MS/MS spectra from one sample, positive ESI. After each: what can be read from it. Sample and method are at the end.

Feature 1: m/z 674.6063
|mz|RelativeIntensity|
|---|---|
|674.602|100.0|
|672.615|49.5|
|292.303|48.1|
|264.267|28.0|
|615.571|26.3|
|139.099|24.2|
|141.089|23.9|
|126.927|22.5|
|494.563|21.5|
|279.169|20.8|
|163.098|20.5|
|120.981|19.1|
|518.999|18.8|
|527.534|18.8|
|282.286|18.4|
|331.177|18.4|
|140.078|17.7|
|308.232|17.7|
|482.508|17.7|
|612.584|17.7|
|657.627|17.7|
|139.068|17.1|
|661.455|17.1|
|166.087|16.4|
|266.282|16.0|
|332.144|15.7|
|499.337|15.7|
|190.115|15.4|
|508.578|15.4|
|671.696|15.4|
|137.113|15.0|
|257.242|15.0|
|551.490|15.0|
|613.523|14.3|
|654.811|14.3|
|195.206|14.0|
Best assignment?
Ion formula probably C41H81NNaO4+. This ion alone may not settle the call. tR 775 s.

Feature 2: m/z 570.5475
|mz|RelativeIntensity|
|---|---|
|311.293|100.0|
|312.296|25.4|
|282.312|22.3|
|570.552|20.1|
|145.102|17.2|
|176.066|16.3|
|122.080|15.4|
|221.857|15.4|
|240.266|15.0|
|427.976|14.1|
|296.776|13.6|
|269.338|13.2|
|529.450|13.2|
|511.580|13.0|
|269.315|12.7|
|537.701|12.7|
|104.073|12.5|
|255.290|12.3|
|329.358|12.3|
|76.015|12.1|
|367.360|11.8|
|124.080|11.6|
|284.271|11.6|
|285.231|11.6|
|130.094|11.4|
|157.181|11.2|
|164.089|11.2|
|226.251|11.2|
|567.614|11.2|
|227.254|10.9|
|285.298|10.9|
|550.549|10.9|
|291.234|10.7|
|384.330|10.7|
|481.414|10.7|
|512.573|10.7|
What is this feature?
Ion formula probably C35H72NO4+. This scan alone may not settle the call. Some main peaks are unassigned, so the spectrum may be mixed. tR 701 s.

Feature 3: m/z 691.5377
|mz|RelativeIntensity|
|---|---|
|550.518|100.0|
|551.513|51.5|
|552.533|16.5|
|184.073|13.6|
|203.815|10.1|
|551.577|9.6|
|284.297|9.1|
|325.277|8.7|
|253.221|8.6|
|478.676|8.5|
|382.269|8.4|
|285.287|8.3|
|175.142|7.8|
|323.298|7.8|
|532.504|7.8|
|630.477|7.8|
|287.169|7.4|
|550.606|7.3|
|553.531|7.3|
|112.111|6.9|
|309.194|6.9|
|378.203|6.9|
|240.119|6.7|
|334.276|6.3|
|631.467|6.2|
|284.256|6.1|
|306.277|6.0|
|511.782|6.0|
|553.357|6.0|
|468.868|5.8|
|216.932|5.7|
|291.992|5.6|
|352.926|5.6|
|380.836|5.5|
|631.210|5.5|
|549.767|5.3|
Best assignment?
Ion formula probably C37H76N2O7P+. This scan alone may not settle the call. tR 794 s.
Fragment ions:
  184.073 = C5H15NO4P+
  306.277 = C20H36NO+
  378.203 = C17H33NO6P+
  382.269 = C18H41NO5P+
  550.518 = C35H68NO3+
  551.513 = C34H67N2O3+
  552.533 = C35H70NO3+
  553.531 = C34H69N2O3+
  631.467 = C35H68O7P+ (loss of C2H8N2)

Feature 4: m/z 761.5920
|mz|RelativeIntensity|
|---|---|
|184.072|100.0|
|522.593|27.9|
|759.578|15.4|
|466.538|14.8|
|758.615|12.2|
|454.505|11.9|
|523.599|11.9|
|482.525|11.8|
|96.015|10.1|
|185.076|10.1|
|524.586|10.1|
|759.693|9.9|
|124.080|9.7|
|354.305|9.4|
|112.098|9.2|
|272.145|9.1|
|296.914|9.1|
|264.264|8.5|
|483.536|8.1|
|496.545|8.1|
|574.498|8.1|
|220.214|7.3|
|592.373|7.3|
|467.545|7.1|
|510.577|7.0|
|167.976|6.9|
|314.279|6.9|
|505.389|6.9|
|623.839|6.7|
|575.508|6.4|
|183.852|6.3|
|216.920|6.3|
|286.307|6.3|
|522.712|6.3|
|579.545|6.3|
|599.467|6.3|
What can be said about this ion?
Ion formula probably C42H83NO8P+. What was isolated is the M+1 isotope of that ion. tR 676 s.

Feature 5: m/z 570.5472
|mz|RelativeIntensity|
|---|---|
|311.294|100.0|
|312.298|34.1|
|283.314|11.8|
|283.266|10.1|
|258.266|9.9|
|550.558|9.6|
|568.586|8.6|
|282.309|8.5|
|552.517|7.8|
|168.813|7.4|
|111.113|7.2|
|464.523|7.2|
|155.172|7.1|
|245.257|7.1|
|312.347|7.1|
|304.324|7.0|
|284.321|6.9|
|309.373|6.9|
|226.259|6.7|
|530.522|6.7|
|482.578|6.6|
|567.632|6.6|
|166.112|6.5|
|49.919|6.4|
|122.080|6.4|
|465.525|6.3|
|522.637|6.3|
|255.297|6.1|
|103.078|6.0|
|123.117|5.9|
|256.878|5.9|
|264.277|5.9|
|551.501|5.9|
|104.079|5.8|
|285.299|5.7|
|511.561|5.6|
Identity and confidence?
By mass alone: 123.117 C9H15+, 122.080 C4H12NO3+. tR 767 s.

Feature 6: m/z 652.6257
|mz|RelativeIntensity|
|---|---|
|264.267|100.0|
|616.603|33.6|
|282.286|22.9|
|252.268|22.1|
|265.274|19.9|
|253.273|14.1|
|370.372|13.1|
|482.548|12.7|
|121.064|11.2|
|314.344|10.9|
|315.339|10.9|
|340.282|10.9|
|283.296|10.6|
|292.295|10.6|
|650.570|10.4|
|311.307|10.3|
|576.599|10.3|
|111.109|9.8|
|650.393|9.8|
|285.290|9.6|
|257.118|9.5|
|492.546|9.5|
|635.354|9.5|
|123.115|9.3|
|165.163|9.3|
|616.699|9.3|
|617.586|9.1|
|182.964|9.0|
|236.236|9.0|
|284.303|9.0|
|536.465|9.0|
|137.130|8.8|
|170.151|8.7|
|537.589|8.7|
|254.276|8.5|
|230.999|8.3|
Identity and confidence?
Probably Cer 41:1;O3, C41H81NO4, as [M+H]+. tR 780 s.
Fragment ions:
  121.064 = C8H9O+
  165.163 = C12H21+
  236.236 = C16H30N+
  252.268 = C17H34N+
  264.267 = C18H34N+
  340.282 = C20H38NO3+
  616.603 = C41H78NO2+ (loss of 2 H2O)
  617.586 = C41H77O3+ (loss of H2O + NH3)

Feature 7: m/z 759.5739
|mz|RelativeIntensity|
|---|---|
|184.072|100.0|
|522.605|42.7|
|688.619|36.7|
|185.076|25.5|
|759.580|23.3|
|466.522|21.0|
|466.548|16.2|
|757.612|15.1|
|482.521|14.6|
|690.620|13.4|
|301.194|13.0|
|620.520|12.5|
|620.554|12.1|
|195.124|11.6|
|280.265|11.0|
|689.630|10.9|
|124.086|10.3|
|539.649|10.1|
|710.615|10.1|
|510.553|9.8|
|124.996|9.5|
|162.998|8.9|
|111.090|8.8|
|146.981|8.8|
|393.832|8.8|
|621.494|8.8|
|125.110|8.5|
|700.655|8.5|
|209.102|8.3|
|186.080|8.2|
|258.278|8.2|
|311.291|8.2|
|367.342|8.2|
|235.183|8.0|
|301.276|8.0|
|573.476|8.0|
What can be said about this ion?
By mass alone: 124.086 C6H10N3+. tR 696 s.

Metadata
Species named by the depositors: Pseudomonas aeruginosa group
MS platform: maXis
Health: cystic fibrosis
Setting: pH 6
Material: sputum culture in artificial CF medium
Study: WinCF pH Experiments
Repository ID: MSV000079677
